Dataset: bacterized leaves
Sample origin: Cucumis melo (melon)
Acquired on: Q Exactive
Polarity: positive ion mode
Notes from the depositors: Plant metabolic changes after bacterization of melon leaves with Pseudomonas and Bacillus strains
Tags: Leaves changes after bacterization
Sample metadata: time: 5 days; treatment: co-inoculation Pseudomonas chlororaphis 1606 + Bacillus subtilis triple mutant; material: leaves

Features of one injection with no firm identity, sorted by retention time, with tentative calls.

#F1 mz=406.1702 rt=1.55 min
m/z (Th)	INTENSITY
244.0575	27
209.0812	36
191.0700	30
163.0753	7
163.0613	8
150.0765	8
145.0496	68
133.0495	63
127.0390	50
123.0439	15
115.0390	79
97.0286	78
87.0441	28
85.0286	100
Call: Main product ions: 145.0496 C6H9O4+, 133.0495 C5H9O4+, 127.0390 C6H7O3+, 115.0390 C5H7O3+, 97.0286 C5H5O2+, 85.0286 C4H5O2+. Tentatively OC1COC(OCC2OC(Oc3ccccc3)C(O)C(O)C2O)C(O)C1O or a related isomer (C17H24O10, [M+NH4]+).
Ranked candidates for C17H24O10 [M+NH4]+: 0.43 OC1COC(OCC2OC(Oc3ccccc3)C(O)C(O)C2O)C(O)C1O; 0.22 OCC1OC(OCC2OC(Oc3ccccc3)C(O)C(O)C2O)C(O)C1O; 0.04 OCC1(O)COC(OCC2OC(Oc3ccccc3)C(O)C(O)C2O)C1O; 0.31 something else

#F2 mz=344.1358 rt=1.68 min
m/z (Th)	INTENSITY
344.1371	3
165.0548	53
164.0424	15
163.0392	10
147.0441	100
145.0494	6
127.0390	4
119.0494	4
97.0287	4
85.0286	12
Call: Fragment formulas: 165.0548 C9H9O3+, 163.0392 C9H7O3+, 147.0441 C9H7O2+, 145.0494 C6H9O4+, 85.0286 C4H5O2+. Tentatively Coumaroyl Hexoside, O=C(C=Cc1ccc(O)cc1)OC1OC(CO)C(O)C(O)C1O or a related isomer (C15H18O8, [M+NH4]+). Likely class: Cinnamic acids and derivatives.
Ranked candidates for C15H18O8 [M+NH4]+: 0.55 Coumaroyl Hexoside, O=C(C=Cc1ccc(O)cc1)OC1OC(CO)C(O)C(O)C1O; 0.05 O=C(C=Cc1ccccc1O)OC1OC(CO)C(O)C(O)C1O; 0.04 O=C(C=Cc1ccc(O)cc1)OCC1OC(O)C(O)C(O)C1O; 0.04 O=C(O)C=Cc1ccc(OC2OC(CO)C(O)C(O)C2O)cc1; 0.32 something else

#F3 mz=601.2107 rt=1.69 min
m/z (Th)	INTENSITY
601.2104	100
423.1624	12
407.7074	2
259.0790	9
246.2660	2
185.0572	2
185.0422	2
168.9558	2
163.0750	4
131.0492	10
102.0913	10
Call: Fragment formulas: 423.1624 C19H28NaO9+, 259.0790 C9H16NaO7+, 185.0572 C10H10NaO2+, 185.0422 C6H10NaO5+, 163.0750 C10H11O2+, 131.0492 C9H7O+. C25H38NaO15+; most likely C25H38O15 as [M+Na]+. No structure assigned.

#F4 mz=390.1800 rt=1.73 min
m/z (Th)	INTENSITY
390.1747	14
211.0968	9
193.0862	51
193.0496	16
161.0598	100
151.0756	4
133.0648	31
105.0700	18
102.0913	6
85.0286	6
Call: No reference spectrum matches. No formula scored well. Fragments with one fitting formula: 105.0700 C8H9+, 85.0286 C4H5O2+.

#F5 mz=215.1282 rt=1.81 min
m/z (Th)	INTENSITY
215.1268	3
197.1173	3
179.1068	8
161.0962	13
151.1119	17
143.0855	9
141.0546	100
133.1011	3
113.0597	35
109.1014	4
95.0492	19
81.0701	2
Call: Ion formula probably C11H19O4+. This spectrum alone may not be enough to confirm it.

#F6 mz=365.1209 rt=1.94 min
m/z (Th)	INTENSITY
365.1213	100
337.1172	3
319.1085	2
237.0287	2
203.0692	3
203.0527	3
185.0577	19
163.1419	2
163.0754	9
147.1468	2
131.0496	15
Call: C16H22NaO8+; most likely C16H22O8 as [M+Na]+. No structure assigned.

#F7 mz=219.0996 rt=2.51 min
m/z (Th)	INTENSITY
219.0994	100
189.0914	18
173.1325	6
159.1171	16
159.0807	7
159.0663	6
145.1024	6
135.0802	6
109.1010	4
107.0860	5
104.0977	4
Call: Ion formula C11H16NaO3+; adduct and structure open. This ion alone may not settle the call.

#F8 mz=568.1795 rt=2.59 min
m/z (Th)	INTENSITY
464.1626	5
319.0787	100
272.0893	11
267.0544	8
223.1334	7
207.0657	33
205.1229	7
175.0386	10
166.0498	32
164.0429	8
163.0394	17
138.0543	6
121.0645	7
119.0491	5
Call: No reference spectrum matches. Candidate ion formulas, none certain: C24H30N3O13+ 0.10.

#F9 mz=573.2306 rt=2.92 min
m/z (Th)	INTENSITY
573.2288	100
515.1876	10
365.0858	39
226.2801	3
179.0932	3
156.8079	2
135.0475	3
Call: Ion formula probably C28H38NaO11+.
Ranked candidates for C28H38O11 [M+Na]+: 0.12 CC(C=CC1(O)C(C)CC(=O)CC1(C)C)OC1OC(COC(=O)C=Cc2ccc(O)c(O)c2)C(O)C(O)C1O; 0.88 something else

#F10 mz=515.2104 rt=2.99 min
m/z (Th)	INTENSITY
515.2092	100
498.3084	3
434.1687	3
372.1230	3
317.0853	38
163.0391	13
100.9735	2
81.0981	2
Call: Ion formula probably C22H36NaO12+.

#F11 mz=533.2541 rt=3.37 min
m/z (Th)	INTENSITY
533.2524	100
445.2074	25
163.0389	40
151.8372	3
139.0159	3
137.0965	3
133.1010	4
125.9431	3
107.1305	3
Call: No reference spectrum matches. No formula scored well. Fragments with one fitting formula: 137.0965 C9H13O+, 133.1010 C10H13+.

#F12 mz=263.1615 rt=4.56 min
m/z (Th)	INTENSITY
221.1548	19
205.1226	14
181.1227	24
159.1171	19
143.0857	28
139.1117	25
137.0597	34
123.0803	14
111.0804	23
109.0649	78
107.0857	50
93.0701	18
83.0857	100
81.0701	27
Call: Ion formula probably C11H23N2O5+. This spectrum alone may not be enough to confirm it.

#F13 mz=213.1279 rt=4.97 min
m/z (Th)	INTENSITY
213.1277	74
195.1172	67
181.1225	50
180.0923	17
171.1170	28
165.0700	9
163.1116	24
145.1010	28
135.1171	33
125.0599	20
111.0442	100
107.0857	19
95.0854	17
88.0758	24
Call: Peaks explained: 195.1172 C15H15+, 171.1170 C13H15+, 163.1116 C11H15O+, 145.1010 C11H13+. Ion formula probably C15H17O+.

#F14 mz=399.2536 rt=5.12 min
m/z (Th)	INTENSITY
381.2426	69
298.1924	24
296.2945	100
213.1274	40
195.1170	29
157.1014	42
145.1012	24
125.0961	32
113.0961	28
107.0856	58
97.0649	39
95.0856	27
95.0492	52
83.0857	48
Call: Peaks explained: 381.2426 C25H33O3+, 213.1274 C15H17O+, 157.1014 C12H13+, 107.0856 C8H11+, 95.0492 C6H7O+, 83.0857 C6H11+. Ion formula C25H35O4+; adduct and structure open.

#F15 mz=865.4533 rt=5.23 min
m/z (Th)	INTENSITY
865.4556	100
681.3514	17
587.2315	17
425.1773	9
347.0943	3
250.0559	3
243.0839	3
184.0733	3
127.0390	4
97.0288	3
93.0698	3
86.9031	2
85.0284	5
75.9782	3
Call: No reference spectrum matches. No formula scored well. Fragments with one fitting formula: 97.0288 C5H5O2+, 93.0698 C7H9+, 85.0284 C4H5O2+.

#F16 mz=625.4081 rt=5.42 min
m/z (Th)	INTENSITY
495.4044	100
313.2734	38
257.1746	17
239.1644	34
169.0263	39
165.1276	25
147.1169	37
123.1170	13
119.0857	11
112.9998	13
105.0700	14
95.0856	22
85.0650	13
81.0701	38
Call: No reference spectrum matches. Candidate ion formulas, none certain: C31H62O10P+ 0.23. Fragments with one fitting formula: 147.1169 C11H15+, 95.0856 C7H11+, 81.0701 C6H9+.

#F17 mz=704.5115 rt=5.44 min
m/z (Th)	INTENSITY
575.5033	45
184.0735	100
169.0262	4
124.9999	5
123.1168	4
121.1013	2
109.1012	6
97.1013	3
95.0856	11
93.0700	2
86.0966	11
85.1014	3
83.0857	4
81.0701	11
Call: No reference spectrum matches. No formula scored well. Fragments with one fitting formula: 95.0856 C7H11+, 86.0966 C5H12N+, 81.0701 C6H9+.

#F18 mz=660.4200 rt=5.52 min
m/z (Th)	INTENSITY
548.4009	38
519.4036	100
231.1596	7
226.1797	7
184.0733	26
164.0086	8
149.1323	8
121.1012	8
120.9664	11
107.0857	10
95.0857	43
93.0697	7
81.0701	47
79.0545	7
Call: Ion formula probably C32H64NNaO9P+. This ion alone may not settle the call.

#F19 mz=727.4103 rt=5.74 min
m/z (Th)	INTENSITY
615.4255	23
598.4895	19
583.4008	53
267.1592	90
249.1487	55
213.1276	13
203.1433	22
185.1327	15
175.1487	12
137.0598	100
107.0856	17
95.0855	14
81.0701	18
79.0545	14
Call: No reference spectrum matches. Candidate ion formulas, none certain: C41H59O11+ 0.14. Fragments with one fitting formula: 107.0856 C8H11+, 95.0855 C7H11+, 81.0701 C6H9+.

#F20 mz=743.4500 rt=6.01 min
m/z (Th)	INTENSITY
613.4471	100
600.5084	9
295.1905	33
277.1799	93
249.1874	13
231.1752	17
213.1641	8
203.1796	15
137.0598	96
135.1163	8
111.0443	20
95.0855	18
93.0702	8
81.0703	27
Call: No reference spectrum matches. No formula scored well. Fragments with one fitting formula: 111.0443 C6H7O2+, 95.0855 C7H11+, 81.0703 C6H9+.

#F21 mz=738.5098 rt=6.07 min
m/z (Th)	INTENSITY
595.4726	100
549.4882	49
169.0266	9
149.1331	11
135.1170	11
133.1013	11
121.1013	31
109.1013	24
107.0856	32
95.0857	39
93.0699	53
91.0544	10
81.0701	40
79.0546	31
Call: Ion formula probably C39H74NNaO8P+. This ion alone may not settle the call.

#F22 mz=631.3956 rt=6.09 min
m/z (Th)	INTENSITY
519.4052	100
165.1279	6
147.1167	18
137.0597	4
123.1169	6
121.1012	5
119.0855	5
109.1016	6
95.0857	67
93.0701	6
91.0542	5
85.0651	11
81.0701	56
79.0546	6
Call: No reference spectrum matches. Candidate ion formulas, none certain: C35H55N2O8+ 0.20. Fragments with one fitting formula: 147.1167 C11H15+, 95.0857 C7H11+, 81.0701 C6H9+.

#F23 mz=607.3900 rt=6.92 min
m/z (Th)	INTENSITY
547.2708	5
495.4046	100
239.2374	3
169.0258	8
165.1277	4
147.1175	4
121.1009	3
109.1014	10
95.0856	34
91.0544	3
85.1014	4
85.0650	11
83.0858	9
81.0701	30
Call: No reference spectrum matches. Candidate ion formulas, none certain: C31H61O7P2+ 0.37. Fragments with one fitting formula: 95.0856 C7H11+, 85.0650 C5H9O+, 81.0701 C6H9+.

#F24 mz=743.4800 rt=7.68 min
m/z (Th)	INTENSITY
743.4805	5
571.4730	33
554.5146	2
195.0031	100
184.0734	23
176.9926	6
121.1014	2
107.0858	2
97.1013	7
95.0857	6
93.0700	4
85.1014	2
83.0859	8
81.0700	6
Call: Ion formula probably C38H73NaO10P+.

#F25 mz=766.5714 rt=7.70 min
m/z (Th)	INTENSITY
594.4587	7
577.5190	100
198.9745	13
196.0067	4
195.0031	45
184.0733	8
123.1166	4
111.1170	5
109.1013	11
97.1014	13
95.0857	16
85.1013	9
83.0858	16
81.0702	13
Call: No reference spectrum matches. No formula scored well. Fragments with one fitting formula: 95.0857 C7H11+, 83.0858 C6H11+, 81.0702 C6H9+.
